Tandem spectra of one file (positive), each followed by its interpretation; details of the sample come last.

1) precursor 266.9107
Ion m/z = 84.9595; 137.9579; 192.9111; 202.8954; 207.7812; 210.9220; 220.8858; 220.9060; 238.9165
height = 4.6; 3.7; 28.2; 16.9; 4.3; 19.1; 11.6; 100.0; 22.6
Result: Neutral losses: CO to 238.9165, CH2O2 to 220.9060, CH2O2 + H2O to 202.8954, C2H2O3 to 192.9111. No formula scored well. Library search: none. Elutes at 12.0 min.

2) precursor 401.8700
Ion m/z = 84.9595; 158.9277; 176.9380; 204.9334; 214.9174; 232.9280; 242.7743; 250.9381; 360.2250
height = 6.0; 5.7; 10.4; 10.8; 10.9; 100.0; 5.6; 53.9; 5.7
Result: Reads as inorganic or metal-containing ion. Elutes at 12.0 min.

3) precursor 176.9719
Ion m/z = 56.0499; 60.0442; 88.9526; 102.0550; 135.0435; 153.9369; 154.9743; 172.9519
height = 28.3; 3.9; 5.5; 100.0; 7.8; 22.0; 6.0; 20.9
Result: Reads as inorganic or metal-containing ion. A better scan would help confirm this. Elutes at 12.0 min.

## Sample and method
Sample origin: Homo sapiens
Mass spectrometer: Q Exactive
Sample: clinical group: sleep deprivation; time: Visit2; sampling clock time: 17:20; method: C18 positive mode Q Exactive; material: blood plasma; extract: methanol-water (4:1)
Project: ONR Primary - Human-Plasma
Repository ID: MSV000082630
